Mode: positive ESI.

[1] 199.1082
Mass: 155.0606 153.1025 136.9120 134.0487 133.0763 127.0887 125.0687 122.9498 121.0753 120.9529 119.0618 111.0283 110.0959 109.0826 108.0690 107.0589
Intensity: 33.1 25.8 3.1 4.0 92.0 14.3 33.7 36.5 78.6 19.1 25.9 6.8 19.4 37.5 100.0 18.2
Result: Neutral losses: CH2O2 to 153.1025. Small ions: 153.1025 C8H13N2O+, 133.0763 C8H9N2+. Formula: undetermined. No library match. tR 138 s.

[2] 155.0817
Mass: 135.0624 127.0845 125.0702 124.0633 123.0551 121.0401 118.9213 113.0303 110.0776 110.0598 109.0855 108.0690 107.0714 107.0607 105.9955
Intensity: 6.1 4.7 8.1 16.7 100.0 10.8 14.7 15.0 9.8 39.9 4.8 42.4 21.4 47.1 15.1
assignment: - - [C6H9N2O+ loss of CH2O] [C6H8N2O+•] [C6H7N2O+ loss of CH4O] [C6H5N2O+ loss of CH6O] - - - [C6H8NO+ loss of CH3NO] - [C6H8N2+•] - [C6H7N2+ loss of CH4O2] -
Result: [M+H]+ of C7H10N2O2; best candidate, uncertain: 5-(methoxymethyl)-2-methyl-1-oxidopyrazin-1-ium, COCc1c[n+]([O-])c(C)cn1. Confidence 0.53. tR 140 s.
Structure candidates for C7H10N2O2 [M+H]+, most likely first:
- 0.53 5-(methoxymethyl)-2-methyl-1-oxidopyrazin-1-ium, COCc1c[n+]([O-])c(C)cn1
- 0.47 not listed

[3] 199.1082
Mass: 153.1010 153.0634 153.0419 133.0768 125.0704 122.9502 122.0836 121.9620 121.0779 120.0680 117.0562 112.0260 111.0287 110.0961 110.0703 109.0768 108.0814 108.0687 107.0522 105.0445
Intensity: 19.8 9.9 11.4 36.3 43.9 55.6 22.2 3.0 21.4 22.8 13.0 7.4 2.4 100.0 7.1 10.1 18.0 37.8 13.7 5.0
assignment: - - [C7H7NO3+•] [C8H9N2+ loss of CH6O3] [C6H9N2O+ loss of C3H6O2] - [C7H10N2+•] - - [C7H8N2+•] - - - [C7H12N+ loss of C2H3NO3] - [C6H9N2+ loss of C3H6O3] [C7H10N+ loss of C2H5NO3] [C6H8N2+•] - [C6H5N2+ loss of C3H10O3]
Result: Best ion formula, uncertain: C9H15N2O3+. Confidence 0.51. tR 141 s.

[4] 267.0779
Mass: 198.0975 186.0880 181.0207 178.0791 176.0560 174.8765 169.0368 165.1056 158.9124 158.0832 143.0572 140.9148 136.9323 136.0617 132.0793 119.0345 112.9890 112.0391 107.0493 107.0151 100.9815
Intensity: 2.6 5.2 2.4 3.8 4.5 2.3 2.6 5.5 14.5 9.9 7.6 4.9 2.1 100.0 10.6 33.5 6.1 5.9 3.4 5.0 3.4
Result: Small ions: 136.0617 C5H6N5+, 112.0391 C5H6NO2+. Often a marker: 136.0617 (protonated adenine); isomers are possible. Formula: undetermined. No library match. tR 144 s.

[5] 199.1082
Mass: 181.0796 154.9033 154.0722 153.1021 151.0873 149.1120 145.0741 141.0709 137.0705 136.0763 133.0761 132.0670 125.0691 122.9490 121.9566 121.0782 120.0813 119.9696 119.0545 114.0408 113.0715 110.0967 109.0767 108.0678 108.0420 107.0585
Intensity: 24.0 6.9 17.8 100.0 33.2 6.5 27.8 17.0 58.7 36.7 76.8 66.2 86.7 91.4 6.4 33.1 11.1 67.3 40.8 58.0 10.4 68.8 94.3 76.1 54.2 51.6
assignment: - - - [C8H13N2O+ loss of CH2O2] [C8H11N2O+ loss of CH4O2] - - - [C7H9N2O+ loss of C2H6O2] [C8H10NO+ loss of CH5NO2] [C8H9N2+ loss of CH6O3] - - - - - [C8H10N+ loss of CH5NO3] - - - [C5H9N2O+ loss of C4H6O2] [C7H12N+ loss of C2H3NO3] [C6H9N2+ loss of C3H6O3] [C6H8N2+•] - -
Result: Best ion formula, uncertain: C9H15N2O3+. Confidence 0.53. tR 146 s.

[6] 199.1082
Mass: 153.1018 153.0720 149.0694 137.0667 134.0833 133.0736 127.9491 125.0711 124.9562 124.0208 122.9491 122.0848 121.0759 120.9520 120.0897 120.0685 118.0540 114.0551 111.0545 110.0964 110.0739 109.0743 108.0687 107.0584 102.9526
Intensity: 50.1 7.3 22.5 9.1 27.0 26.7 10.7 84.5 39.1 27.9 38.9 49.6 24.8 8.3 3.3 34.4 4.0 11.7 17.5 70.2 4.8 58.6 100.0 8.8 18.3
assignment: [C8H13N2O+ loss of CH2O2] - - - [C8H10N2+•] - - [C6H9N2O+ loss of C3H6O2] - - - [C7H10N2+•] [C7H9N2+ loss of C2H6O3] - - [C7H8N2+•] - [C5H8NO2+ loss of C4H7NO] [C5H7N2O+ loss of C4H8O2] [C7H12N+ loss of C2H3NO3] - - [C6H8N2+•] - -
Result: Best ion formula, uncertain: C9H15N2O3+. Confidence 0.51. tR 150 s.

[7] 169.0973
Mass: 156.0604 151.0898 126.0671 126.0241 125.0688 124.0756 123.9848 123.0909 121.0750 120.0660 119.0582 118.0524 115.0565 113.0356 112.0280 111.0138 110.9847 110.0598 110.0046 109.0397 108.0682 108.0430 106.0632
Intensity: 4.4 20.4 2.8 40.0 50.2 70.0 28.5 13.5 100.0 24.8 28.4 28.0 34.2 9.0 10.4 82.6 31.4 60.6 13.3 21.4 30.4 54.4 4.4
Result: Ion C8H13N2O2+, likely [M+H]+ of C8H12N2O2; structure open. tR 152 s.

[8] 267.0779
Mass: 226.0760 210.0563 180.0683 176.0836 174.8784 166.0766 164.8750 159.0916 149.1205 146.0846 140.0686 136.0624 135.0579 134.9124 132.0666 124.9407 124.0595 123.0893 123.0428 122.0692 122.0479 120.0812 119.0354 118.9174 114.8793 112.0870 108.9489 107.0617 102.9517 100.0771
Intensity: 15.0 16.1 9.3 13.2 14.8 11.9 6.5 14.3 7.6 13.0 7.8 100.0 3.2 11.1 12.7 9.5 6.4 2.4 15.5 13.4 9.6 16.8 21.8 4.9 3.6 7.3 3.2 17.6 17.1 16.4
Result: Small ions: 159.0916 C10H11N2+. Formula: undetermined. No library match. tR 159 s.

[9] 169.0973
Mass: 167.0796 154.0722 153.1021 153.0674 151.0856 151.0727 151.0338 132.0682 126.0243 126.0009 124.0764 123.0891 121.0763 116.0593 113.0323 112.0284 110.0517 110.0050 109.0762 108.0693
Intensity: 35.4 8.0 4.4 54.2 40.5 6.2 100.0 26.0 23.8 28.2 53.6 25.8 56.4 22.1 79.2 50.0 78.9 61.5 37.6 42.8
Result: Ion C8H13N2O2+, likely [M+H]+ of C8H12N2O2; structure open. Some main peaks are unassigned, so the spectrum may be mixed. tR 166 s.

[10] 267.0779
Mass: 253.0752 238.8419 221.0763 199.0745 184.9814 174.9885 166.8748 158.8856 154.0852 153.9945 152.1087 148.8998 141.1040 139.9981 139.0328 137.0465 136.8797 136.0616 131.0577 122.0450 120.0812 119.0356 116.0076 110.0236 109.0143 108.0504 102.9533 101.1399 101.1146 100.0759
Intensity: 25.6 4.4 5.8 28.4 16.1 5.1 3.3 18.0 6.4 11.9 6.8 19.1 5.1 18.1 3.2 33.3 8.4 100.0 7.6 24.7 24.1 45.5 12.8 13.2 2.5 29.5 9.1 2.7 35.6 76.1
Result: Small ions: 136.0616 C5H6N5+, 119.0356 C5H3N4+, 110.0236 C5H4NO2+, 100.0759 C5H10NO+. Often a marker: 136.0616 (protonated adenine); isomers are possible. Formula: undetermined. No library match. tR 166 s.

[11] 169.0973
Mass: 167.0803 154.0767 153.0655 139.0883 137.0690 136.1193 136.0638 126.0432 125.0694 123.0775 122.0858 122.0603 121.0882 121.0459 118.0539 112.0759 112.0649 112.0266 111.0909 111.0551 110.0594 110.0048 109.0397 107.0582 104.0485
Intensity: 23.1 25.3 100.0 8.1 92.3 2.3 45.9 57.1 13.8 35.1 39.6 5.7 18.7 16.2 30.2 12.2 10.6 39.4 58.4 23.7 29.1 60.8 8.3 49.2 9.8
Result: Ion C8H13N2O2+, likely [M+H]+ of C8H12N2O2; structure open. tR 169 s.

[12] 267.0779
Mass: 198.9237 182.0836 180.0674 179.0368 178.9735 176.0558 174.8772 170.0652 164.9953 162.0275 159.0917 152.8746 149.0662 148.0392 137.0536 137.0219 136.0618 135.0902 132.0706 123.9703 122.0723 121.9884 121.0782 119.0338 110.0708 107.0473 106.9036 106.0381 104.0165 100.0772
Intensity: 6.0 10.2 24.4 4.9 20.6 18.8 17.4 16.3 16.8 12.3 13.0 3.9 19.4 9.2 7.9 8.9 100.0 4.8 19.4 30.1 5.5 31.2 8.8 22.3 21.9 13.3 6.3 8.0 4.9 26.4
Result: Small ions: 159.0917 C10H11N2+, 136.0618 C5H6N5+. Often a marker: 136.0618 (protonated adenine); isomers are possible. Formula: undetermined. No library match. tR 170 s.

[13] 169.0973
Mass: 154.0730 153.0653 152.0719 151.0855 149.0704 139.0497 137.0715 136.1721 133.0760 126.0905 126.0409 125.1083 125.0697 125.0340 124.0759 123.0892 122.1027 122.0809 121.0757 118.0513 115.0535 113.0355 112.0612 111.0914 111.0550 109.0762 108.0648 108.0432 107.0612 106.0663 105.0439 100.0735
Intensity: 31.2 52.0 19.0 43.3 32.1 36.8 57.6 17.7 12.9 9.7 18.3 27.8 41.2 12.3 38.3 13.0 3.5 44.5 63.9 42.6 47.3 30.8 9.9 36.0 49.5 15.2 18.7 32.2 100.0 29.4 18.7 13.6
assignment: [C7H10N2O2+•] [C7H9N2O2+ loss of CH4] - - - [C6H7N2O2+ loss of C2H6] [C7H9N2O+ loss of CH4O] - [C8H9N2+ loss of 2 H2O] [C7H12NO+ loss of HNCO] - [C7H13N2+ loss of CO2] - [C5H5N2O2+ loss of C3H8] [C7H10NO+ loss of CH3NO] - - - [C7H9N2+ loss of CH4O2] - - [C4H5N2O2+ loss of C4H8] - [C6H11N2+ loss of C2H2O2] [C5H7N2O+ loss of C3H6O] [C6H9N2+ loss of C2H4O2] - - [C6H7N2+ loss of C2H6O2] - [C6H5N2+ loss of C2H8O2] -
Result: Ion C8H13N2O2+, likely [M+H]+ of C8H12N2O2; structure open. Confidence 0.80. tR 182 s.

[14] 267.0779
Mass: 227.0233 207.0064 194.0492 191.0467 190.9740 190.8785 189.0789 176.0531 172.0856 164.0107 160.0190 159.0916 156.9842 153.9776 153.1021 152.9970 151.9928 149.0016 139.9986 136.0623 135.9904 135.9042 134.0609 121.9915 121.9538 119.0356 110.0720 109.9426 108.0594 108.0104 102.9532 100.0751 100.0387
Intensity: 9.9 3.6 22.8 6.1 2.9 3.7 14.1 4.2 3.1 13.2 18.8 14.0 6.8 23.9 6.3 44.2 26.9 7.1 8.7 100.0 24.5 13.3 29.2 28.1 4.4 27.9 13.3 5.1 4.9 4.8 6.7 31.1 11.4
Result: Small ions: 159.0916 C10H11N2+, 153.1021 C8H13N2O+, 136.0623 C5H6N5+, 119.0356 C5H3N4+. Often a marker: 136.0623 (protonated adenine); isomers are possible. Formula: undetermined. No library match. tR 183 s.

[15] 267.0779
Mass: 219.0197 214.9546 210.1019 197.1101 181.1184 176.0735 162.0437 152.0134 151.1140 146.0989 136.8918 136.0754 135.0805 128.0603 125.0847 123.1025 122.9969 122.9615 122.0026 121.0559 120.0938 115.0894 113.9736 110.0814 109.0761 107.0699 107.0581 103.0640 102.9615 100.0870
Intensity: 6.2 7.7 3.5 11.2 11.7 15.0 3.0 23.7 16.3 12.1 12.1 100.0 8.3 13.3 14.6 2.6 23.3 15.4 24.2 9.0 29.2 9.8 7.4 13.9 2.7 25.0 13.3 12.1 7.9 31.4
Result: Small ions: 136.0754 C8H10NO+, 135.0805 C9H11O+, 100.0870 C4H10N3+. Often a marker: 136.0754 (tyrosine immonium); isomers are possible. Formula: undetermined. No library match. tR 190 s.

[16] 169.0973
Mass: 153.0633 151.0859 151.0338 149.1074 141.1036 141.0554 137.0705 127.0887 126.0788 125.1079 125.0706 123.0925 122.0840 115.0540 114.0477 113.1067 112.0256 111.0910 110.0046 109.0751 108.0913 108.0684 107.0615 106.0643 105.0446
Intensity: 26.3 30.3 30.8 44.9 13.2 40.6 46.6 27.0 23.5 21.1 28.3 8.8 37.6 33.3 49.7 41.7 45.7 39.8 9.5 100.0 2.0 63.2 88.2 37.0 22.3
assignment: - [C8H11N2O+ loss of H2O] - - - - [C7H9N2O+ loss of CH4O] - - [C7H13N2+ loss of CO2] [C6H9N2O+ loss of C2H4O] [C7H11N2+ loss of CH2O2] [C7H10N2+•] - - [C6H13N2+ loss of C2O2] - [C6H11N2+ loss of C2H2O2] - [C6H9N2+ loss of C2H4O2] - [C6H8N2+•] - [C7H8N+ loss of CH5NO2] [C6H5N2+ loss of C2H8O2]
Result: Ion C8H13N2O2+, likely [M+H]+ of C8H12N2O2; structure open. Confidence 0.81. tR 196 s.

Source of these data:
Species named by the depositors: Environmental
Mass spectrometer: Agilent 6545 LC/Q-TOF
Sample: treatment: MycophenolateMofetil; medium: GAM medium
Study: Drug metabolism by the human gut microbiome
Accession: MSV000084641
